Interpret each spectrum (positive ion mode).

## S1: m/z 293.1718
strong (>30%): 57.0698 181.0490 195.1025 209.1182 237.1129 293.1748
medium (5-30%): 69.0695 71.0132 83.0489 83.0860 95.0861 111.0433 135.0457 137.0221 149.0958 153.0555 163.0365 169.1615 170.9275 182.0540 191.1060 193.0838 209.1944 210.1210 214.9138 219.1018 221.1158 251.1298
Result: Fragments with one fitting formula: 83.0860 C6H11+, 71.0132 C3H3O2+, 57.0698 C4H9+. Candidate ion formulas, none certain: C17H25O4+ (score 0.83, explains 64%). If right, neutral C17H24O4, [M+H]+. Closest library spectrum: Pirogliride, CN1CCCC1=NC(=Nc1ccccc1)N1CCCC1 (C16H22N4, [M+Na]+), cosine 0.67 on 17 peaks; too weak to name it. Retention 6.8 min.

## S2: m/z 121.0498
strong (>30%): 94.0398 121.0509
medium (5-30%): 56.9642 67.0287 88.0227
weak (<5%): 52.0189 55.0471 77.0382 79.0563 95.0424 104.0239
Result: Precursor loses HCN to 94.0398. [M+H]+ of C5H4N4; best candidate, uncertain: Purine, c1ncc2nc[nH]c2n1. Retention 6.8 min.
Possible structures for C5H4N4 [M+H]+ (probability): Purine, c1ncc2nc[nH]c2n1 69% | 2,4,7,8-tetrazabicyclo[4.2.1]nona-1(8),2,4,6(9)-tetraene, C1=NC=Nc2cc1[nH]n2 3% | none of these 28%

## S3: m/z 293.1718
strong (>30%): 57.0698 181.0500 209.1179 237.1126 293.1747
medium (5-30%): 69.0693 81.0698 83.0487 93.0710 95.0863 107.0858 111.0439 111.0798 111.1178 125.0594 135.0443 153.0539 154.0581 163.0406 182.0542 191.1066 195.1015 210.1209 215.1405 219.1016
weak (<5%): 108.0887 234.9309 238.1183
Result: Precursor loses C4H8 to 237.1126. Fragments with one fitting formula: 95.0863 C7H11+, 69.0693 C5H9+, 57.0698 C4H9+. Candidate ion formulas, none certain: C17H25O4+ (score 0.90, explains 82%). If right, neutral C17H24O4, [M+H]+. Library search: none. Retention 6.9 min.

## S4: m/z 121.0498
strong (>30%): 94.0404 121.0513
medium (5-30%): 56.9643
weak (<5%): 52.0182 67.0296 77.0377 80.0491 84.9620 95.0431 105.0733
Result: Precursor loses HCN to 94.0404. Ion C5H5N4+, likely [M+H]+ of C5H4N4; structure open. This scan alone may not settle the call. Retention 6.9 min.
Possible structures for C5H4N4 [M+H]+ (probability): Purine, c1ncc2nc[nH]c2n1 34% | 1H-pyrrolo[2,3-d]imidazol-5-imine, N=C1C=c2[nH]cnc2=N1 5% | 2-(1H-azirin-2-yl)-1,3,5-triazine, C1=C(c2ncncn2)N1 4% | 2,4,7,8-tetrazabicyclo[4.2.1]nona-1(8),2,4,6(9)-tetraene, C1=NC=Nc2cc1[nH]n2 3% | none of these 54%

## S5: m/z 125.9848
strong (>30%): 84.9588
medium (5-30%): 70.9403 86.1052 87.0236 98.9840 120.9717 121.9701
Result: Likely inorganic or metal-containing ion. Retention 6.9 min.

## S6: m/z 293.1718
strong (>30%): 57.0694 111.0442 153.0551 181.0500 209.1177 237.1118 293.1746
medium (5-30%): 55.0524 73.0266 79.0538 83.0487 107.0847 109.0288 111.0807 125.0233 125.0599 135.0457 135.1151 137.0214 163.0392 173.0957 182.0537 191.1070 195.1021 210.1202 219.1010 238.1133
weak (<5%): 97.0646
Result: Precursor loses C4H8 to 237.1118. Fragments with one fitting formula: 125.0599 C7H9O2+, 111.0442 C6H7O2+, 57.0694 C4H9+. Candidate ion formulas, none certain: C17H25O4+ (score 0.70, explains 81%). If right, neutral C17H24O4, [M+H]+. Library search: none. Retention 7.0 min.

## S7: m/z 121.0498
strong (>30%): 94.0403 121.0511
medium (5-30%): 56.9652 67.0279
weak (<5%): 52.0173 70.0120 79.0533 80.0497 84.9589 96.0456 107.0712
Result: Precursor loses HCN to 94.0403. Ion C5H5N4+, likely [M+H]+ of C5H4N4; structure open. This scan alone may not settle the call. Retention 7.0 min.
Possible structures for C5H4N4 [M+H]+ (probability): Purine, c1ncc2nc[nH]c2n1 34% | 1H-pyrrolo[2,3-d]imidazol-5-imine, N=C1C=c2[nH]cnc2=N1 5% | 2-(1H-azirin-2-yl)-1,3,5-triazine, C1=C(c2ncncn2)N1 4% | 2,4,7,8-tetrazabicyclo[4.2.1]nona-1(8),2,4,6(9)-tetraene, C1=NC=Nc2cc1[nH]n2 3% | none of these 54%

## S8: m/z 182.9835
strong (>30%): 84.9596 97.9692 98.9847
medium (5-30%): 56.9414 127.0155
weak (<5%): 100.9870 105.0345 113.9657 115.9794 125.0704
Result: Likely inorganic or metal-containing ion. Retention 7.1 min.

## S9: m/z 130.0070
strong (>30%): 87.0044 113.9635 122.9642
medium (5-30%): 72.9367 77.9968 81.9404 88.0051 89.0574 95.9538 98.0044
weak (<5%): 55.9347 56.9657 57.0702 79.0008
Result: Likely iron adduct ion: FeC4H10O+. Retention 7.1 min.

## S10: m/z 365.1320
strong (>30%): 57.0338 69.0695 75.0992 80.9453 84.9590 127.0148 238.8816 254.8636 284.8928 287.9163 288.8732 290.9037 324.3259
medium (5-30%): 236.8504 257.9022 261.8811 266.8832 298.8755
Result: Fragments with one fitting formula: 69.0695 C5H9+, 57.0338 C3H5O+. No confident formula. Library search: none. Retention 7.1 min.

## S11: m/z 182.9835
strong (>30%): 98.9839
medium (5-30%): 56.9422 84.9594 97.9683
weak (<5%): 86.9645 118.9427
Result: Likely inorganic or metal-containing ion. Retention 7.1 min.

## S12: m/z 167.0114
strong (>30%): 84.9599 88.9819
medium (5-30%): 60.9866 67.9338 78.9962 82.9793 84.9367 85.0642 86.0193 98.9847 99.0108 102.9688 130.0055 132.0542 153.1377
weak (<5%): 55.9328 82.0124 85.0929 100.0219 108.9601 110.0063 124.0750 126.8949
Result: Likely inorganic or metal-containing ion. Retention 7.1 min.

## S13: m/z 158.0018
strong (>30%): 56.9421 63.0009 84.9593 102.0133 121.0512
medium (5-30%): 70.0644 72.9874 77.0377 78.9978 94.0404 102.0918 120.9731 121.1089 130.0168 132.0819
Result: No confident formula. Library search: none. Retention 7.1 min.

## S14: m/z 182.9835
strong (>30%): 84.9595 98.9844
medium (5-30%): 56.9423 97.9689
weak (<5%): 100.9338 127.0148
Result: Likely inorganic or metal-containing ion. Retention 7.1 min.

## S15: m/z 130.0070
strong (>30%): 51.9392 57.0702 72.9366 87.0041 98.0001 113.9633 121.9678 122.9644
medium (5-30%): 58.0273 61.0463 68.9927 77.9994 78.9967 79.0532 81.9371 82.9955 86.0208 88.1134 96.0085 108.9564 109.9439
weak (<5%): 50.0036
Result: Likely iron adduct ion: FeC4H10O+. Retention 7.1 min.

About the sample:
Species: Streptomyces sp.
Strain: CBMAI 2043
Medium: GYM
Material: culture broth
Data set: Endophytic Streptomyces sp. CBMAI 2043
Accession: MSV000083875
